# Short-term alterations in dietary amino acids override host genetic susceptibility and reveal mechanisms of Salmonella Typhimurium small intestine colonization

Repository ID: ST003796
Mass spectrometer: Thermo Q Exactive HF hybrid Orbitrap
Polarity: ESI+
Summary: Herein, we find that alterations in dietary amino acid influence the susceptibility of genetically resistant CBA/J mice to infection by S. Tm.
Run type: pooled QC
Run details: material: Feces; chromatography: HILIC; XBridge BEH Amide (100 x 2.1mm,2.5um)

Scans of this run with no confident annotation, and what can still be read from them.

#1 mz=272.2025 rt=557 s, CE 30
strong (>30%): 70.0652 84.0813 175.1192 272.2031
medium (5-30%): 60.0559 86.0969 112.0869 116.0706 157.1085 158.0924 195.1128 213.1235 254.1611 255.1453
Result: Likely multiply charged ion. Another ion of the same compound would help confirm this. The spectrum may be mixed.

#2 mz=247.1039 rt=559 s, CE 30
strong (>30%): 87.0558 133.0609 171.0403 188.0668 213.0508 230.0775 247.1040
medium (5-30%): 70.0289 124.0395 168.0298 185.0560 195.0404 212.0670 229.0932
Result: Tentatively Asparaginyl-asparagine, NC(=O)CC(N)C(=O)NC(CC(N)=O)C(=O)O or a related isomer (C8H14N4O5, [M+H]+). Class: Carboxylic acids and derivatives.
Candidates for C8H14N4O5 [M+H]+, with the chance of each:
- Asparaginyl-asparagine, NC(=O)CC(N)C(=O)NC(CC(N)=O)C(=O)O 69%
- none of these 31%
Peak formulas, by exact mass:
- 70.0289 C3H4NO+ (loss of C5H11N3O4)
- 87.0558 C3H7N2O+ (loss of C5H8N2O4)
- 124.0395 C6H6NO2+ (loss of C2H9N3O3)
- 133.0609 C4H9N2O3+ (loss of C4H6N2O2)
- 168.0298 C7H6NO4+ (loss of CH9N3O)
- 171.0403 C6H7N2O4+ (loss of C2H8N2O)
- 185.0560 C7H9N2O4+ (loss of CH6N2O)
- 188.0668 C6H10N3O4+ (loss of C2H5NO)
- 212.0670 C8H10N3O4+ (loss of H2O + NH3)
- 229.0932 C8H13N4O4+ (loss of H2O)
- 230.0775 C8H12N3O5+ (loss of NH3)
- 247.1040 C8H15N4O5+ precursor

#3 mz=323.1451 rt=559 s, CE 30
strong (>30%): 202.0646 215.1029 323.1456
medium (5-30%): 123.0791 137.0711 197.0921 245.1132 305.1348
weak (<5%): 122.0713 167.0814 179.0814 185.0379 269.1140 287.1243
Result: C12H23N2O8+; most likely C12H22N2O8 as [M+H]+. No structure assigned.
Peak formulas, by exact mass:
- 137.0711 C7H9N2O+ (loss of C5H14O7)
- 167.0814 C8H11N2O2+ (loss of C4H12O6)
- 179.0814 C9H11N2O2+ (loss of C3H12O6)
- 197.0921 C9H13N2O3+ (loss of C3H10O5)
- 215.1029 C9H15N2O4+ (loss of C3H8O4)
- 245.1132 C10H17N2O5+ (loss of C2H6O3)
- 269.1140 C12H17N2O5+ (loss of 3 H2O)
- 287.1243 C12H19N2O6+ (loss of 2 H2O)
- 305.1348 C12H21N2O7+ (loss of H2O)
- 323.1456 C12H23N2O8+ precursor

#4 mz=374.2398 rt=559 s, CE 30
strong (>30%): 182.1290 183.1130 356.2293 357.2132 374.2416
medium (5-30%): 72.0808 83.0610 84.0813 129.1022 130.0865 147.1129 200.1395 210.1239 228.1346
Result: Tentatively Gln-Val-Lys, CC(C)C(NC(=O)C(N)CCC(N)=O)C(=O)NC(CCCCN)C(=O)O or a related isomer (C16H31N5O5, [M+H]+). Class: Polypeptides.
Candidates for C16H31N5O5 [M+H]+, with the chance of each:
- Gln-Val-Lys, CC(C)C(NC(=O)C(N)CCC(N)=O)C(=O)NC(CCCCN)C(=O)O 54%
- none of these 46%
Peak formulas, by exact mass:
- 72.0808 C4H10N+
- 83.0610 C4H7N2+
- 84.0813 C5H10N+
- 129.1022 C6H13N2O+
- 130.0865 C6H12NO2+
- 147.1129 C6H15N2O2+
- 182.1290 C9H16N3O+ (loss of C7H16N2O4)
- 183.1130 C9H15N2O2+ (loss of C7H17N3O3)
- 200.1395 C9H18N3O2+ (loss of C7H14N2O3)
- 210.1239 C10H16N3O2+ (loss of C6H16N2O3)
- 228.1346 C10H18N3O3+ (loss of C6H14N2O2)
- 356.2293 C16H30N5O4+ (loss of H2O)
- 357.2132 C16H29N4O5+ (loss of NH3)
- 374.2416 C16H32N5O5+ precursor

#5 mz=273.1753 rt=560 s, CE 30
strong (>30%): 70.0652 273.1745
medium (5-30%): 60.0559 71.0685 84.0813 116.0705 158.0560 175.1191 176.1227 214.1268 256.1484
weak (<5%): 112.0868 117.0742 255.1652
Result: C11H22N5O3+; most likely C11H21N5O3 as [M+H]+. No structure assigned. Class: Carboxylic acids and derivatives. The selected precursor is its M+1 isotope peak.

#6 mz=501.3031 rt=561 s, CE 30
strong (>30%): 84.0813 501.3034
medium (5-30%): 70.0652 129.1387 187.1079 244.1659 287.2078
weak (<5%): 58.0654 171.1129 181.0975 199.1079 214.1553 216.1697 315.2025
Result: C22H41N6O7+; most likely C22H40N6O7 as [M+H]+. No structure assigned. Class: Polypeptides.
Candidates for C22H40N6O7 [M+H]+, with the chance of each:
- CC(NC(=O)C1CCCN1C(=O)C(C)NC(=O)C(CO)NC(=O)C(N)CCCCN(C)C)C(=O)O (in silico) 14%
- none of these 86%
Peak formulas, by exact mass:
- 58.0654 C3H8N+
- 70.0652 C4H8N+
- 84.0813 C5H10N+
- 129.1387 C7H17N2+
- 171.1129 C8H15N2O2+
- 181.0975 C9H13N2O2+
- 187.1079 C8H15N2O3+
- 199.1079 C9H15N2O3+
- 214.1553 C10H20N3O2+
- 244.1659 C11H22N3O3+
- 287.2078 C13H27N4O3+
- 315.2025 C14H27N4O4+ (loss of C8H14N2O3)
- 501.3034 C22H41N6O7+ precursor

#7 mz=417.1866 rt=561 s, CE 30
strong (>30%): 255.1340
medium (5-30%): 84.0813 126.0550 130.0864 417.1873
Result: C18H29N2O9+; most likely C18H28N2O9 as [M+H]+. No structure assigned. Class: Carboxylic acids and derivatives.
Peak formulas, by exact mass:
- 84.0813 C5H10N+
- 126.0550 C6H8NO2+
- 130.0864 C6H12NO2+
- 255.1340 C12H19N2O4+ (loss of C6H10O5)
- 417.1873 C18H29N2O9+ precursor

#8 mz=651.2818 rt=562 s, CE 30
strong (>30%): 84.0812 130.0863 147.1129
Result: Small ions: 147.1129 C6H15N2O2+, 130.0863 C6H12NO2+, 84.0812 C5H10N+. Commonly read as 84.0812 (lysine or pipecolate immonium), though other structures fit. Candidate ion formulas, none certain: C24H47N2O18+ (score 0.32, explains 100%). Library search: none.
